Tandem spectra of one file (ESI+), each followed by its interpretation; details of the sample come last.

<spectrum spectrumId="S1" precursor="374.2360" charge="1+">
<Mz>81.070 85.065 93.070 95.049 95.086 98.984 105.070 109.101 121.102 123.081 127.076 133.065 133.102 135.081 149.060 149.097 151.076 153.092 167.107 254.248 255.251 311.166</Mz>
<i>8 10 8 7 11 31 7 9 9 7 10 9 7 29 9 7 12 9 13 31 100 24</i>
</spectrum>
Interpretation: By mass alone: 153.092 C9H13O2+, 151.076 C9H11O2+, 149.097 C10H13O+, 135.081 C9H11O+, 133.102 C10H13+, 127.076 C7H11O2+, 123.081 C8H11O+, 121.102 C9H13+, 109.101 C8H13+, 105.070 C8H9+, 95.086 C7H11+, 95.049 C6H7O+, 93.070 C7H9+, 85.065 C5H9O+, 81.070 C6H9+. No confident formula. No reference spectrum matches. Observed at 9.5 min.

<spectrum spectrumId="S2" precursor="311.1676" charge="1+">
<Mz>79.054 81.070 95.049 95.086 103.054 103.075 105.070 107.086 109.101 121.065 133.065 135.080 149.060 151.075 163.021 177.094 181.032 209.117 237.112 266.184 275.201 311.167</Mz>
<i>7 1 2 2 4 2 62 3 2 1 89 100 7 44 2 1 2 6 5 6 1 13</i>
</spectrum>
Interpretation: Formula candidates: C17H27O3S+, score 0.81. If C17H27O3S+: peaks explained: 209.117 C12H17O3+, 151.075 C9H11O2+, 149.060 C9H9O2+, 135.080 C9H11O+, 133.065 C9H9O+, 105.070 C8H9+, 103.054 C8H7+, 79.054 C6H7+. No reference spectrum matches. Observed at 9.5 min.

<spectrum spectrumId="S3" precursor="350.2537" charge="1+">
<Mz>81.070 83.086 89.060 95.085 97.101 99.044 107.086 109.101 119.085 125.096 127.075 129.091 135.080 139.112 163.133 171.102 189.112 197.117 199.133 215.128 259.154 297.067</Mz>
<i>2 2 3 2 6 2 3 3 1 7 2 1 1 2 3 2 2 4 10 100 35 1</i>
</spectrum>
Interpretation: The ion is C17H36NO6+. Much of the strong signal is not assigned to this ion. Observed at 9.5 min.

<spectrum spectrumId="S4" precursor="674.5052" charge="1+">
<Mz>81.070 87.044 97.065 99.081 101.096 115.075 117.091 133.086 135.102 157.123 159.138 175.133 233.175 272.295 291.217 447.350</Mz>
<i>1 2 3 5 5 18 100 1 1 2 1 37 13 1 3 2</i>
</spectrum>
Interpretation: Likely PPG (11), CC(O)COC(C)COC(C)COC(C)COC(C)COC(C)COC(C)COC(C)COC(C)COC(C)COC(C)CO (C33H68O12, [M+NH4]+). Class: Organooxygen compounds. Estimated probability 0.71. Observed at 9.6 min.
Structure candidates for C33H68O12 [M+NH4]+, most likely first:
- PPG (11), CC(O)COC(C)COC(C)COC(C)COC(C)COC(C)COC(C)COC(C)COC(C)COC(C)COC(C)CO, p=71%
- other, p=29%
Assigned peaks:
- m/z 99.081 C6H11O+
- m/z 101.096 C6H13O+
- m/z 115.075 C6H11O2+
- m/z 117.091 C6H13O2+
- m/z 175.133 C9H19O3+
- m/z 233.175 C12H25O4+

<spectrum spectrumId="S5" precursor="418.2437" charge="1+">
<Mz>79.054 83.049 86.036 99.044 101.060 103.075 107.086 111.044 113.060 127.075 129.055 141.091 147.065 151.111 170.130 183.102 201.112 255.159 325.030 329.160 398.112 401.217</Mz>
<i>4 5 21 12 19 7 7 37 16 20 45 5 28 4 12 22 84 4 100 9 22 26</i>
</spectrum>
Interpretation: The ion is C20H36NO8+. Estimated probability 0.98. Observed at 9.7 min.
Assigned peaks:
- m/z 83.049 C5H7O+
- m/z 99.044 C5H7O2+
- m/z 101.060 C5H9O2+
- m/z 103.075 C5H11O2+
- m/z 107.086 C8H11+
- m/z 111.044 C6H7O2+
- m/z 113.060 C6H9O2+
- m/z 127.075 C7H11O2+
- m/z 129.055 C6H9O3+
- m/z 141.091 C8H13O2+
- m/z 147.065 C6H11O4+
- m/z 183.102 C10H15O3+
- m/z 201.112 C10H17O4+
- m/z 329.160 C16H25O7+ (C4H11NO lost)
- m/z 401.217 C20H33O8+ (NH3 lost)

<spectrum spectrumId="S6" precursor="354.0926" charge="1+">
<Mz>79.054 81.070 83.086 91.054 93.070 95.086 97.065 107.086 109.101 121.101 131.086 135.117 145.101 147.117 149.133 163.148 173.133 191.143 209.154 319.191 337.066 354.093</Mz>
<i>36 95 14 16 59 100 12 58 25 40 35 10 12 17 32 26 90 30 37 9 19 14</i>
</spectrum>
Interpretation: Precursor loses NH3 to 337.066. By mass alone: 149.133 C11H17+, 147.117 C11H15+, 145.101 C11H13+, 135.117 C10H15+, 131.086 C10H11+, 121.101 C9H13+, 109.101 C8H13+, 107.086 C8H11+, 97.065 C6H9O+, 95.086 C7H11+, 93.070 C7H9+, 91.054 C7H7+, 83.086 C6H11+, 81.070 C6H9+, 79.054 C6H7+. Formula candidates: C17H21ClNO3S+, score 0.42. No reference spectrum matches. Observed at 9.7 min.

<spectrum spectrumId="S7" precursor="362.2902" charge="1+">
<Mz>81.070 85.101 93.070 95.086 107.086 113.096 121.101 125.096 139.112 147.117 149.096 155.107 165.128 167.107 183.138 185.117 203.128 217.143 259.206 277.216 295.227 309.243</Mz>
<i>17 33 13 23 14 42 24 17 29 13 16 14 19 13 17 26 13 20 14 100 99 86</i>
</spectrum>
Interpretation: A weak lead: FA 18:1;O3 methyl ester, C19H36O5, [M+NH4]+. Estimated probability 0.56. Observed at 9.7 min.
Assigned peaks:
- m/z 81.070 C6H9+
- m/z 85.101 C6H13+
- m/z 93.070 C7H9+
- m/z 95.086 C7H11+
- m/z 107.086 C8H11+
- m/z 113.096 C7H13O+
- m/z 121.101 C9H13+
- m/z 125.096 C8H13O+
- m/z 139.112 C9H15O+
- m/z 147.117 C11H15+
- m/z 149.096 C10H13O+
- m/z 155.107 C9H15O2+
- m/z 165.128 C11H17O+
- m/z 167.107 C10H15O2+
- m/z 183.138 C11H19O2+
- m/z 185.117 C10H17O3+
- m/z 203.128 C10H19O4+
- m/z 217.143 C11H21O4+
- m/z 259.206 C18H27O+
- m/z 277.216 C18H29O2+ (CH11NO3 lost)
- m/z 295.227 C18H31O3+ (CH9NO2 lost)
- m/z 309.243 C19H33O3+ (2 H2O + NH3 lost)

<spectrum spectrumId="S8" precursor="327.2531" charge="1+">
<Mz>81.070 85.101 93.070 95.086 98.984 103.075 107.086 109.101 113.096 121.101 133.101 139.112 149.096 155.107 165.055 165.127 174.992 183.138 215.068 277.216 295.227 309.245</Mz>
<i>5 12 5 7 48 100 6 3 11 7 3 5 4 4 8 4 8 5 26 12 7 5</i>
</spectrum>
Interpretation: Ion C19H35O4+, likely [M+H]+ of C19H34O4; structure open. Class: Fatty Acyls. Estimated probability 0.81. Observed at 9.7 min.
Assigned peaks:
- m/z 81.070 C6H9+
- m/z 85.101 C6H13+
- m/z 93.070 C7H9+
- m/z 95.086 C7H11+
- m/z 103.075 C5H11O2+
- m/z 107.086 C8H11+
- m/z 113.096 C7H13O+
- m/z 121.101 C9H13+
- m/z 139.112 C9H15O+
- m/z 183.138 C11H19O2+
- m/z 277.216 C18H29O2+ (CH6O2 lost)
- m/z 295.227 C18H31O3+ (CH4O lost)

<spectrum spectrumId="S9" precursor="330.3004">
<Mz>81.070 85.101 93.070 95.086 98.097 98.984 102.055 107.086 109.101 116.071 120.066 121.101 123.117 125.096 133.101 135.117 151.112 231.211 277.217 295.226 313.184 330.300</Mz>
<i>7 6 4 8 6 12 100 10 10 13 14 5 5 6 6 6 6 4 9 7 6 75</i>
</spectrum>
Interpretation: [M+H]+ of C19H39NO3; a weak lead is CCCCCCCCCCCCCCCNC(C(=O)O)C(C)O or something close to it. Estimated probability 0.52. Observed at 9.7 min.
Structure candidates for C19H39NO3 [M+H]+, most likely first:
- CCCCCCCCCCCCCCCNC(C(=O)O)C(C)O, p=52%
- other, p=48%
Assigned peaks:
- m/z 81.070 C6H9+
- m/z 85.101 C6H13+
- m/z 95.086 C7H11+
- m/z 98.097 C6H12N+
- m/z 102.055 C4H8NO2+
- m/z 107.086 C8H11+
- m/z 109.101 C8H13+
- m/z 116.071 C5H10NO2+
- m/z 120.066 C4H10NO3+
- m/z 121.101 C9H13+
- m/z 123.117 C9H15+
- m/z 125.096 C8H13O+
- m/z 133.101 C10H13+
- m/z 135.117 C10H15+
- m/z 151.112 C10H15O+
- m/z 231.211 C17H27+ (C2H13NO3 lost)
- m/z 330.300 precursor

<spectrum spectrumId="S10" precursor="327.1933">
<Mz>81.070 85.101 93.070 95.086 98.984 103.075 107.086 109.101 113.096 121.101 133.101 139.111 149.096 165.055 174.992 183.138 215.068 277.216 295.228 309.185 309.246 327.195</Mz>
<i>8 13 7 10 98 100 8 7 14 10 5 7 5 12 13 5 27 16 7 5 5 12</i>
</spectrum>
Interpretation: Tentative composition C14H32O6P+. Estimated probability 0.75. Observed at 9.7 min.
Assigned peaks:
- m/z 81.070 C6H9+
- m/z 85.101 C6H13+
- m/z 93.070 C7H9+
- m/z 95.086 C7H11+
- m/z 98.984 H4O4P+
- m/z 103.075 C5H11O2+
- m/z 107.086 C8H11+
- m/z 109.101 C8H13+
- m/z 113.096 C7H13O+
- m/z 121.101 C9H13+
- m/z 133.101 C10H13+
- m/z 139.111 C9H15O+
- m/z 149.096 C10H13O+
- m/z 183.138 C11H19O2+
- m/z 215.068 C6H16O6P+
- m/z 327.195 precursor

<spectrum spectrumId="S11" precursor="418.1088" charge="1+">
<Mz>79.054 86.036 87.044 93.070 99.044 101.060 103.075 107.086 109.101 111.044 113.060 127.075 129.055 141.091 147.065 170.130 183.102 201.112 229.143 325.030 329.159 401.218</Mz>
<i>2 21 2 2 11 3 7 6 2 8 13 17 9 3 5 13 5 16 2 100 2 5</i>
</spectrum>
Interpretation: By mass alone: 129.055 C6H9O3+, 127.075 C7H11O2+, 113.060 C6H9O2+, 111.044 C6H7O2+, 107.086 C8H11+, 103.075 C5H11O2+, 99.044 C5H7O2+. Formula candidates: C15H20N3O11+, score 0.40. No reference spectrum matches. Observed at 9.7 min.

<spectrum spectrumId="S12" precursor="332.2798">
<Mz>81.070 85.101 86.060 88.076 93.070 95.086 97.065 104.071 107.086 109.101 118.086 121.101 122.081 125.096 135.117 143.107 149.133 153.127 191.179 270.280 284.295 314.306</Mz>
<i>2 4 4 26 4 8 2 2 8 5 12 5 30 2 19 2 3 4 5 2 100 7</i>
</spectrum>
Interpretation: Tentative composition C18H38NO4+. Observed at 9.7 min.

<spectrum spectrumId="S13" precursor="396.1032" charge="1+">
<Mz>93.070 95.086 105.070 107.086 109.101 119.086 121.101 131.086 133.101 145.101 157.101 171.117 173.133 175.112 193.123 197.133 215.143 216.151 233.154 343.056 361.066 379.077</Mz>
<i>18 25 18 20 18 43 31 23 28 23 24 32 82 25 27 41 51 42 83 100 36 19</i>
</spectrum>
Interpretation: Precursor loses NH3 to 379.077, H2O + NH3 to 361.066. By mass alone: 173.133 C13H17+, 171.117 C13H15+, 157.101 C12H13+, 145.101 C11H13+, 133.101 C10H13+, 131.086 C10H11+, 121.101 C9H13+, 119.086 C9H11+, 109.101 C8H13+, 107.086 C8H11+, 105.070 C8H9+, 95.086 C7H11+, 93.070 C7H9+. Formula candidates: C19H23ClNO4S+, score 0.20. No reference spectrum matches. Observed at 9.8 min.

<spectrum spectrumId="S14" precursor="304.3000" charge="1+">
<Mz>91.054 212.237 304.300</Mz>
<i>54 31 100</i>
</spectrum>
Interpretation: Benzododecinium, CCCCCCCCCCCC[N+](C)(C)Cc1ccccc1 or a close isomer (C21H38N, [M]+). Class: Benzene and substituted derivatives. Estimated probability 0.97. Observed at 9.8 min.
Structure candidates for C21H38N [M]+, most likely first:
- Benzododecinium, CCCCCCCCCCCC[N+](C)(C)Cc1ccccc1, p=97%
- other, p=3%
Assigned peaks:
- m/z 91.054 C7H7+
- m/z 212.237 C14H30N+ (C7H8 lost)
- m/z 304.300 precursor

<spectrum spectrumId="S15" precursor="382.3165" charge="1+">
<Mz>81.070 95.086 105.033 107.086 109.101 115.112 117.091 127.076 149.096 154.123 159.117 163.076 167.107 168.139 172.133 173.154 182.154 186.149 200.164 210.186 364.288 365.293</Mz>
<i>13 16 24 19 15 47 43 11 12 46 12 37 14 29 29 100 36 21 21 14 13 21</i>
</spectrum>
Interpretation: Tentative composition C19H44NO6+. Estimated probability 0.88. Observed at 9.8 min.
Assigned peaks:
- m/z 81.070 C6H9+
- m/z 95.086 C7H11+
- m/z 105.033 C7H5O+
- m/z 107.086 C8H11+
- m/z 109.101 C8H13+
- m/z 115.112 C7H15O+
- m/z 117.091 C6H13O2+
- m/z 127.076 C7H11O2+
- m/z 149.096 C10H13O+
- m/z 154.123 C9H16NO+
- m/z 159.117 C12H15+
- m/z 167.107 C10H15O2+
- m/z 168.139 C10H18NO+
- m/z 172.133 C9H18NO2+
- m/z 173.154 C10H21O2+
- m/z 182.154 C11H20NO+
- m/z 186.149 C10H20NO2+
- m/z 200.164 C11H22NO2+
- m/z 210.186 C13H24NO+

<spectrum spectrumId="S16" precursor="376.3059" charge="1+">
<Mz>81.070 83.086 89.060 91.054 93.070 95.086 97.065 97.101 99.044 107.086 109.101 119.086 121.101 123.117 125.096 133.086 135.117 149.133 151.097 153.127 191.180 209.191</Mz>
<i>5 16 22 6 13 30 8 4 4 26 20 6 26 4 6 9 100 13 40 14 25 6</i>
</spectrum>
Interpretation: Ion C20H42NO5+, likely [M+NH4]+ of C20H38O5; structure open. Estimated probability 0.89. Observed at 9.8 min.
Assigned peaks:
- m/z 81.070 C6H9+
- m/z 83.086 C6H11+
- m/z 91.054 C7H7+
- m/z 93.070 C7H9+
- m/z 95.086 C7H11+
- m/z 97.065 C6H9O+
- m/z 107.086 C8H11+
- m/z 109.101 C8H13+
- m/z 119.086 C9H11+
- m/z 121.101 C9H13+
- m/z 125.096 C8H13O+
- m/z 135.117 C10H15+
- m/z 149.133 C11H17+
- m/z 151.097 C6H15O4+
- m/z 153.127 C10H17O+
- m/z 191.180 C14H23+

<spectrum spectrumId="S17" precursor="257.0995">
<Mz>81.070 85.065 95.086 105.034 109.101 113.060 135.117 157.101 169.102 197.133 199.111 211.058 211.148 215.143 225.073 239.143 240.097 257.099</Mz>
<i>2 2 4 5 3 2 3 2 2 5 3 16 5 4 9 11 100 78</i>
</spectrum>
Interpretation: Ion C16H17OS+, likely [M+H]+ of C16H16OS; structure open. Estimated probability 0.89. Observed at 9.8 min.
Structure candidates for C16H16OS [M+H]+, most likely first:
- 3-ethyl-8-methyl-6H-benzo[c]thiochromene 5-oxide, CCc1ccc2c(c1)S(=O)Cc1cc(C)ccc1-2, p=4%
- 2,9,9-trimethylthioxanthene 10-oxide, Cc1ccc2c(c1)C(C)(C)c1ccccc1S2=O, p=3%
- CCc1ccc2c(c1)S(=O)c1cc(CC)ccc1-2 (in silico), p=3%
- other, p=90%
Assigned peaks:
- m/z 105.034 C7H5O+
- m/z 197.133 C15H17+ (COS lost)
- m/z 211.058 C14H11S+ (C2H6O lost)
- m/z 225.073 C15H13S+ (CH4O lost)
- m/z 240.097 C16H16S+•
- m/z 257.099 precursor

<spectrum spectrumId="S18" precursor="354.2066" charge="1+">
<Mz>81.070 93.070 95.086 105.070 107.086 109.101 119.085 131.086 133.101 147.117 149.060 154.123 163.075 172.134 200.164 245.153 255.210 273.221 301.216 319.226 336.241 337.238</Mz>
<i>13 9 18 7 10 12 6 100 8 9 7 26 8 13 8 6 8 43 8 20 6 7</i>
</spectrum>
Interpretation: Tentative composition C22H28NO3+. This ion alone may not settle the call. Estimated probability 0.61. Observed at 9.8 min.
Assigned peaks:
- m/z 81.070 C6H9+
- m/z 93.070 C7H9+
- m/z 95.086 C7H11+
- m/z 105.070 C8H9+
- m/z 107.086 C8H11+
- m/z 109.101 C8H13+
- m/z 119.085 C9H11+
- m/z 131.086 C10H11+
- m/z 133.101 C10H13+
- m/z 147.117 C11H15+
- m/z 149.060 C9H9O2+
- m/z 154.123 C9H16NO+
- m/z 163.075 C10H11O2+
- m/z 172.134 C9H18NO2+
- m/z 200.164 C11H22NO2+
- m/z 245.153 C16H21O2+

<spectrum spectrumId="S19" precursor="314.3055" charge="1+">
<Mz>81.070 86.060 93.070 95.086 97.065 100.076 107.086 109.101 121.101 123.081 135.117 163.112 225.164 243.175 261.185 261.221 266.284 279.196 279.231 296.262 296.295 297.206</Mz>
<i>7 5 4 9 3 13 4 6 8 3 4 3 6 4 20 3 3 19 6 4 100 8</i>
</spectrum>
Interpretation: A weak lead: SPB 19:1;O2, C19H39NO2, [M+H]+. This scan alone may not settle the call. Estimated probability 0.54. Observed at 9.8 min.
Assigned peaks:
- m/z 81.070 C6H9+
- m/z 86.060 C4H8NO+
- m/z 93.070 C7H9+
- m/z 95.086 C7H11+
- m/z 100.076 C5H10NO+
- m/z 107.086 C8H11+
- m/z 109.101 C8H13+
- m/z 121.101 C9H13+
- m/z 296.295 C19H38NO+ (H2O lost)

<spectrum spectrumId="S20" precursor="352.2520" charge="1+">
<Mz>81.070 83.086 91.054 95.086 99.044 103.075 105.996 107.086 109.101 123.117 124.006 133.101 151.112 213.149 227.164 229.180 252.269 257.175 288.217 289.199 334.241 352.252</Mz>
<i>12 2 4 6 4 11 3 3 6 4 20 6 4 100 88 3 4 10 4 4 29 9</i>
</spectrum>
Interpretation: Ion C17H38NO4S+, likely [M+H]+ of C17H37NO4S; structure open. Much of the strong signal is not assigned to this ion. Observed at 9.9 min.

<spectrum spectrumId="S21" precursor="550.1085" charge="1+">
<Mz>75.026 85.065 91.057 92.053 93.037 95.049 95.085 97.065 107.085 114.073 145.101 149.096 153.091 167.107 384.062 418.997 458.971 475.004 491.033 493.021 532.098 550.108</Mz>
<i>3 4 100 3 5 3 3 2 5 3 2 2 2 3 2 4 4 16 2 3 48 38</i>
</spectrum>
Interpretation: Precursor loses H2O to 532.098. Formula candidates: C17H28NO17S+, score 0.36. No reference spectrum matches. Observed at 9.9 min.

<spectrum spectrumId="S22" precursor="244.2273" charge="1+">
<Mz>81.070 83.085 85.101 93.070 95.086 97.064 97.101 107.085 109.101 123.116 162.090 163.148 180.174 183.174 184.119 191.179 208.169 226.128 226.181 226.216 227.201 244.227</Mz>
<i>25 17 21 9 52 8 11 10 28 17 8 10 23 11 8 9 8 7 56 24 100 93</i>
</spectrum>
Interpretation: Likely N-lauroylethanolamine, CCCCCCCCCCCC(=O)NCCO or a close isomer (C14H29NO2, [M+H]+). Class: Organonitrogen compounds. Estimated probability 0.70. Observed at 9.9 min.
Assigned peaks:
- m/z 81.070 C6H9+
- m/z 83.085 C6H11+
- m/z 85.101 C6H13+
- m/z 93.070 C7H9+
- m/z 95.086 C7H11+
- m/z 97.064 C6H9O+
- m/z 97.101 C7H13+
- m/z 107.085 C8H11+
- m/z 109.101 C8H13+
- m/z 123.116 C9H15+
- m/z 163.148 C12H19+ (C2H11NO2 lost)
- m/z 180.174 C12H22N+ (C2H8O2 lost)
- m/z 183.174 C12H23O+ (C2H7NO lost)
- m/z 226.216 C14H28NO+ (H2O lost)
- m/z 227.201 C14H27O2+ (NH3 lost)
- m/z 244.227 precursor

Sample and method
Source given for the study: environmental samples
MS platform: Q Exactive
Preparation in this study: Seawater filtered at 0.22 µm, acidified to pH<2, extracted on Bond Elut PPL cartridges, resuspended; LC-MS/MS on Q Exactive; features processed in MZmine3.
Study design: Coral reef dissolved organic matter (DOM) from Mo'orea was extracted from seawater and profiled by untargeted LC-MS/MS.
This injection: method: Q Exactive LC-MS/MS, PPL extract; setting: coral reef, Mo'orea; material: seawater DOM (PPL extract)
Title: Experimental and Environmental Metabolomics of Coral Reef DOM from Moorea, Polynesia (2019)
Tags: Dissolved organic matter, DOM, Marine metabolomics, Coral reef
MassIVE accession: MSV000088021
